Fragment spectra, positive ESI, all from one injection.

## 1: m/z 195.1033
>50%: 107.0506 [C7H7O+]
10-50%: 147.0441 [C9H7O2+],137.0596 [C8H9O2+],135.0812 [C9H11O+],120.0585,119.0500 [C8H7O+],115.0555 [C9H7+],105.0714 [C8H9+],105.0455,103.0559 [C8H7+],91.0560 [C7H7+],79.0563 [C6H7+]
<10%: 180.0799,167.0722 [C9H11O3+],165.0563 [C9H9O3+],163.0770 [C10H11O2+],138.0660,135.0464 [C8H7O2+],108.0545,104.0613,95.0511 [C6H7O+],77.0412
Call: Likely formula C11H14O3 ([M+H]+, ion C11H15O3+). Confidence 0.76. It comes off at 317 s.

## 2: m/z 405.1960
>50%: 167.0721 [C9H11O3+]
10-50%: 251.1296 [C14H19O4+ (piece *C1OC(c2cc(OC)c(O)c(OC)c2)C(C)C1C)],201.0929 [C13H13O2+],195.1036 [C11H15O3+],181.0878 [C10H13O3+],181.0530,173.0969 [C12H13O+],158.0730
<10%: 233.1192 [C14H17O3+],193.0913,183.0685,174.1039,168.0717,163.0763 [C10H11O2+],123.0453 [C7H7O2+],107.0499 [C7H7O+],95.0493 [C6H7O+]
Call: Likely Fragransin B2, COc1cc(C2OC(c3cc(OC)c(O)c(OC)c3)C(C)C2C)cc(OC)c1O (C22H28O7, [M+H]+). Likely class: Furanoid lignans. Confidence 0.72. It comes off at 337 s.
Candidates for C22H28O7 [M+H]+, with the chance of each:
- Fragransin B2, COc1cc(C2OC(c3cc(OC)c(O)c(OC)c3)C(C)C2C)cc(OC)c1O (0.72)
- something else (0.28)

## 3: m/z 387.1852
>50%: 201.0936 [C13H13O2+],181.0886 [C10H13O3+],173.0974 [C12H13O+],167.0719 [C9H11O3+]
10-50%: 233.1192 [C14H17O3+],202.0958,158.0746,145.1030 [C11H13+],107.0497 [C7H7O+]
<10%: 218.0971,195.1028 [C11H15O3+],186.0682,183.0912,182.0920,174.1027,168.0758,166.0647,155.0865 [C12H11+],152.0478,149.0618 [C9H9O2+],143.0879 [C11H11+],121.0680
Call: Tentatively Fragransin B2, COc1cc(C2OC(c3cc(OC)c(O)c(OC)c3)C(C)C2C)cc(OC)c1O or a related isomer (C22H28O7, [M+H-H2O]+). Likely class: Furanoid lignans. Confidence 0.66. It comes off at 348 s.
Candidates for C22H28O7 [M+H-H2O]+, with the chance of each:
- Fragransin B2, COc1cc(C2OC(c3cc(OC)c(O)c(OC)c3)C(C)C2C)cc(OC)c1O (0.36)
- COc1cc(C2OC(c3cc(O)c(OC)c(OC)c3)C(C)C2C)cc(OC)c1O (in silico) (0.04)
- something else (0.60)

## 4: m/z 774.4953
>50%: 171.1402 [C10H19O2+]
10-50%: 172.1441
<10%: 774.4946 [precursor],757.4699 [C36H69O16+],177.1142,155.0716 [C8H11O3+],133.0874,89.0624
Call: [M+NH4]+ of C36H68O16; best candidate, uncertain: CCCCCCCC(=O)OCCOCCOCCOCCOCCOCCOCCOCCOCCOCCOCCOC(=O)CCCCC(=O)O. Confidence 0.68. It comes off at 366 s.
Candidates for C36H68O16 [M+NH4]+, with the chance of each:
- CCCCCCCC(=O)OCCOCCOCCOCCOCCOCCOCCOCCOCCOCCOCCOC(=O)CCCCC(=O)O (0.68)
- something else (0.32)

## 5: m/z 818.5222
>50%: 171.1401 [C10H19O2+]
10-50%: 818.5236 [precursor],172.1436
<10%: 801.4954 [C38H73O17+],215.1700,177.1149,155.0716,133.0881,89.0616
Call: Likely formula C38H72O17 ([M+NH4]+, ion C38H76NO17+). Confidence 0.76. It comes off at 367 s.
Candidates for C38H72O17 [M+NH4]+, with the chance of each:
- CCCCCCCC(=O)OCCOCCOCCOCCOCCOCCOCCOCCOCCOCCOCCOCCOC(=O)CCCCC(=O)O (0.50)
- CCCCC(CC)C(=O)OCCOCCOCCOCCOCCOCCOCCOCCOCCOCCOCCOCCOC(=O)CCCCC(=O)O (0.04)
- something else (0.46)

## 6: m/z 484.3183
>50%: 171.1400 [C10H19O2+ (piece *CCOC(=O)CCCCCCC)]
<10%: 391.1955,347.1751,177.1162,172.1440,155.0746,133.0878,129.0540,89.0624
Call: Likely CCCCCCCC(=O)OCCOCCOCCOCCOCCOCCOCC(=O)O (C22H42O10, [M+NH4]+). Confidence 0.75. It comes off at 370 s.
Candidates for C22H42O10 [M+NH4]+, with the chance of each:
- CCCCCCCC(=O)OCCOCCOCCOCCOCCOCCOCC(=O)O (0.75)
- something else (0.25)

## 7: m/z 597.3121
>50%: 337.2779 [C21H37O3+]
10-50%: 338.2821,155.0122
<10%: 497.2054,418.1759,403.1982 [C19H31O9+],339.2845,263.2380,261.0433 [C13H9O6+],245.2270 [C18H29+],199.1747,184.0735,177.1160,173.0202 [C3H10O6P+],151.0098,137.1316,135.1183,109.1033 [C8H13+],107.0863 [C8H11+],98.9862 [H4O4P+],95.0872 [C7H11+],89.0594
Call: A weak lead: LPI 18:2, C27H49O12P, [M+H]+. This scan alone may not settle the call. Confidence 0.69. It comes off at 396 s.

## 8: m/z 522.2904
>50%: 337.2791 [C21H37O3+]
10-50%: 350.2736 [C21H36NO3+],338.2812,263.2407 [C18H31O+],199.1724 [C12H23O2+],184.0757,173.0238,155.0127
<10%: 473.2082,351.2762,339.2850,245.2286,185.0785,149.1346,137.1345,123.1207,121.1016,109.1031,106.0507,98.9863 [H4O4P+],95.0864,88.0409 [C3H6NO2+]
Call: Probably LPS 18:2, C24H44NO9P, as [M+H]+. This scan alone may not settle the call. Confidence 0.77. It comes off at 401 s.

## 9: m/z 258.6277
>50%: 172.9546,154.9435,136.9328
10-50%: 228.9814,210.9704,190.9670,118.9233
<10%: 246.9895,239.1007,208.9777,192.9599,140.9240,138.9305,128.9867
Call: Likely inorganic or metal-containing ion. Confidence 0.80. It comes off at 408 s.

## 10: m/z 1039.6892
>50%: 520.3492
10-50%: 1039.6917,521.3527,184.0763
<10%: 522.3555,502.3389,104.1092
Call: Tentative composition C52H101N2O14P2+. Some main peaks are unassigned, so the spectrum may be mixed. It comes off at 410 s.

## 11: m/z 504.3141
>50%: 363.2920 [C23H39O3+]
10-50%: 364.2973,332.2979 [C22H38NO+],227.2029 [C14H27O2+],133.0869,129.0583,121.1042,95.0862 [C7H11+],89.0615
<10%: 339.2911 [C21H39O3+],333.3037,216.0618 [C5H15NO6P+],184.0763,177.1152,163.1502 [C12H19+],155.0670,149.0985 [C10H13O+],145.1080,124.9997 [C2H6O4P+],119.0877 [C9H11+],109.1008 [C8H13+],83.0873 [C6H11+]
Call: Tentative composition C25H47NO7P+. This scan alone may not settle the call. Confidence 0.88. It comes off at 424 s.

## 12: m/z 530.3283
>50%: 389.3077 [C25H41O3+]
10-50%: 390.3116,358.3127 [C24H40NO+],227.2019 [C14H27O2+]
<10%: 530.3309 [precursor],391.3113,359.3167,315.2702 [C22H35O+],216.0636 [C5H15NO6P+],203.1794 [C15H23+],173.0222,145.1007,135.1185 [C10H15+],133.1017,131.0858 [C10H11+],121.1023 [C9H13+],119.0865 [C9H11+],107.0874 [C8H11+],105.0709 [C8H9+],98.9858,95.0875,93.0713
Call: Probably LPE 22:4, C27H48NO7P, as [M+H]+. This scan alone may not settle the call. Confidence 0.73. It comes off at 435 s.

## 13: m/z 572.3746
>50%: 184.0742 [C5H15NO4P+]
10-50%: 572.3744 [precursor],104.1077 [C5H14NO+]
<10%: 554.3607 [C30H53NO6P+],258.1134,227.2023,185.0773,125.0005 [C2H6O4P+],86.0974
Call: A weak lead: LPC 22:4, C30H54NO7P, [M+H]+. Confidence 0.53. It comes off at 438 s.

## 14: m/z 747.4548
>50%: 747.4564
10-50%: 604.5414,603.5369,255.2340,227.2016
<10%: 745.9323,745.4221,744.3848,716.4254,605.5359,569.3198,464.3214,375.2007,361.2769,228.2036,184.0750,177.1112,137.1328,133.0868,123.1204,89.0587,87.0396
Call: Tentative composition C36H68NaO14+. Another ion of the same compound would help confirm this. It comes off at 439 s.

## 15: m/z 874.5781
>50%: 227.2016 [C14H27O2+]
10-50%: 874.5794 [precursor],228.2047
<10%: 857.5500 [C42H81O17+],177.1129,155.0707,133.0865,89.0610
Call: Tentative composition C42H84NO17+. Confidence 0.66. It comes off at 444 s.

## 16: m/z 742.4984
>50%: 227.2014 [C14H27O2+]
10-50%: 228.2050
<10%: 742.5003 [precursor],739.4442,738.9430,725.4706,603.5383,255.2330 [C16H31O2+],177.1125,155.0708,133.0860,89.0611
Call: Likely formula C36H68O14 ([M+NH4]+, ion C36H72NO14+). Confidence 0.90. It comes off at 445 s.

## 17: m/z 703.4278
>50%: 703.4255 [precursor],227.2011 [C14H27O2+]
10-50%: 255.2325 [C16H31O2+],228.2056,133.0866
<10%: 685.4741,672.9066,672.4077,271.2289,256.2366,229.2041,184.0735,177.1125 [C8H17O4+],89.0604 [C4H9O2+]
Call: Likely formula C34H64O13 ([M+Na]+, ion C34H64NaO13+). Another ion of the same compound would help confirm this. Confidence 0.82. It comes off at 447 s.

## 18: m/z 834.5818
>50%: 227.2011 [C14H27O2+]
10-50%: 228.2049,133.0861
<10%: 834.5793 [precursor],817.5564,359.2798,271.2273,255.2329 [C16H31O2+],177.1125 [C8H17O4+],89.0610
Call: Likely CCCCCCCCCCCC(=O)OCCOCCOCCOCCOCCOCCOCCOCCOCCOCCOCCOCCOCCOCCO or a close isomer (C40H80O16, [M+NH4]+). Confidence 0.75. It comes off at 448 s.
Candidates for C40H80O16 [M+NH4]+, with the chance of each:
- CCCCCCCCCCCC(=O)OCCOCCOCCOCCOCCOCCOCCOCCOCCOCCOCCOCCOCCOCCO (0.75)
- something else (0.25)

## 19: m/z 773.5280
>50%: 227.2010 [C14H27O2+]
10-50%: 255.2322 [C16H31O2+],228.2043,133.0862
<10%: 256.2365,177.1116 [C8H17O4+],89.0603 [C4H9O2+]
Call: Likely CCCCCCCCCCCC(=O)OCCOCCOCCOCCOCCOCCOCCOCCOCCOCCOCCOCCOCCO or a close isomer (C38H76O15, [M+H]+). Likely class: Fatty Acyls. Confidence 0.70. It comes off at 449 s.
Candidates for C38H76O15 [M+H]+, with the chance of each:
- CCCCCCCCCCCC(=O)OCCOCCOCCOCCOCCOCCOCCOCCOCCOCCOCCOCCOCCO (0.70)
- something else (0.30)

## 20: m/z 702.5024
>50%: 227.2009 [C14H27O2+]
10-50%: 228.2043
<10%: 702.5025 [precursor],255.2335 [C16H31O2+],177.1122,133.0858,89.0612
Call: Likely CCCCCCCCCCCC(=O)OCCOCCOCCOCCOCCOCCOCCOCCOCCOCCOCCO or a close isomer (C34H68O13, [M+NH4]+). Confidence 0.75. It comes off at 449 s.
Candidates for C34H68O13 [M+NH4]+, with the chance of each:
- CCCCCCCCCCCC(=O)OCCOCCOCCOCCOCCOCCOCCOCCOCCOCCOCCO (0.75)
- something else (0.25)

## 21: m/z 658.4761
>50%: 227.2011 [C14H27O2+]
10-50%: 228.2044
<10%: 255.2322,177.1126,133.0860,89.0610
Call: Likely CCCCCCCCCCCC(=O)OCCOCCOCCOCCOCCOCCOCCOCCOCCOCCO or a close isomer (C32H64O12, [M+NH4]+). Confidence 0.71. It comes off at 450 s.
Candidates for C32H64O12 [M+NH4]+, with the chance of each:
- CCCCCCCCCCCC(=O)OCCOCCOCCOCCOCCOCCOCCOCCOCCOCCO (0.71)
- something else (0.29)

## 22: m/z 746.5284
>50%: 227.2010 [C14H27O2+]
10-50%: 255.2320 [C16H31O2+],228.2044,133.0860
<10%: 746.5358 [precursor],729.4977,716.4252,604.5397,603.5361,256.2359,184.0747,177.1125 [C8H17O4+],89.0607 [C4H9O2+]
Call: Tentatively CCCCCCCCCCCC(=O)OCCOCCOCCOCCOCCOCCOCCOCCOCCOCCOCCOCCO or a related isomer (C36H72O14, [M+NH4]+). Confidence 0.69. It comes off at 450 s.
Candidates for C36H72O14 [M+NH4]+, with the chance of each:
- CCCCCCCCCCCC(=O)OCCOCCOCCOCCOCCOCCOCCOCCOCCOCCOCCOCCO (0.69)
- something else (0.31)

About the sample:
Source given for the study: food metagenome
MS platform: maXis
Sample metadata: extract: ethanol; method: C18 RP-UHPLC, positive polarity, Bruker maXis Impact; material: pork product; treatment: cooked
Project: GFOP - Food - Plate5 meat
Keywords: Global FoodOmics, food, metabolome, meat, raw, microbiome
